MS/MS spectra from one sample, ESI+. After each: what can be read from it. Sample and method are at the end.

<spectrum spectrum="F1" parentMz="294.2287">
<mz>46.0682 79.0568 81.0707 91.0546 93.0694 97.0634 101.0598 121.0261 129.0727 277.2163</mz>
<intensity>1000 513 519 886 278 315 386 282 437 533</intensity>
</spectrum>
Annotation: Low-mass fragments fit 93.0694 C7H9+, 91.0546 C7H7+, 81.0707 C6H9+. Observed at 4.5 min.

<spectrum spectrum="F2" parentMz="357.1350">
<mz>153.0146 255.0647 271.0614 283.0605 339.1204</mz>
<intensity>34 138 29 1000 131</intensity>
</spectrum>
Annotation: C20H21O6+; most likely C20H20O6 as [M+H]+. No structure assigned. Observed at 4.6 min.
Peak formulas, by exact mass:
- m/z 255.0647 C15H11O4+
- m/z 283.0605 C16H11O5+ loss of C4H10O

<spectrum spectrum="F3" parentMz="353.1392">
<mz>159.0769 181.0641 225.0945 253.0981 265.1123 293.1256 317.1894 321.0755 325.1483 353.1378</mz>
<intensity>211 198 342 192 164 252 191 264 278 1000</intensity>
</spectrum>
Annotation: Ion formula probably C21H21O5+. This ion alone may not settle the call. Observed at 4.5 min.

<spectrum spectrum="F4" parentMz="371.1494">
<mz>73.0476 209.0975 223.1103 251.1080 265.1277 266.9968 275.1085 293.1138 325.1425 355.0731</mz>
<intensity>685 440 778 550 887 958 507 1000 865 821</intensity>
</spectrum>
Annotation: Composition C21H23O6+; not identified further. Some main peaks are unassigned, so the spectrum may be mixed. Observed at 4.5 min.

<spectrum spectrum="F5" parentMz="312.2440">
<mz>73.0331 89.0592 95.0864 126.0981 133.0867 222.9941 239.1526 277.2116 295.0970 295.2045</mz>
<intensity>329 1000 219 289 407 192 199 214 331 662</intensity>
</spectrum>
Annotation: Ion formula probably C18H32NO3+. What was isolated is the M+2 isotope of that ion. Observed at 4.3 min.

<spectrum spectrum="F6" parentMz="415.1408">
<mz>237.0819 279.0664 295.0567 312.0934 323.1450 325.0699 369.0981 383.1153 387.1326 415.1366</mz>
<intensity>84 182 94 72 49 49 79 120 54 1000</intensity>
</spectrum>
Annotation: Precursor loses CH4O to 383.1153, C2H6O to 369.0981. Observed at 4.5 min.

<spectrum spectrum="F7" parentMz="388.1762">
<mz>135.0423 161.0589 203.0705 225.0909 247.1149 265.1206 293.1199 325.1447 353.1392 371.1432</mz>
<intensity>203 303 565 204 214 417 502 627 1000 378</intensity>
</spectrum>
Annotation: Ion formula probably C21H26NO6+. Observed at 4.4 min.
Peak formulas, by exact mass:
- m/z 161.0589 C10H9O2+
- m/z 203.0705 C12H11O3+
- m/z 225.0909 C15H13O2+
- m/z 325.1447 C20H21O4+ loss of CH5NO2
- m/z 353.1392 C21H21O5+ loss of H2O + NH3

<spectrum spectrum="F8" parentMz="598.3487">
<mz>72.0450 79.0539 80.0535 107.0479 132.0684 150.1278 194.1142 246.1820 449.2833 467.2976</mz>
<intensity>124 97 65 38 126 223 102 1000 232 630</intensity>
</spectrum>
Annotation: Low-mass fragments fit 150.1278 C10H16N+, 79.0539 C6H7+, 72.0450 C3H6NO+. Observed at 4.4 min.

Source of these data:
Source given for the study: unidentified soil organisms
Instrument: TripleTOF 5600
Study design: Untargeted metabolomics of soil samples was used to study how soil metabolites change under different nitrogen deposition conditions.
Material: soil
Method: positive mode, TripleTOF 5600
Study: Nitrogen deposition soil samples
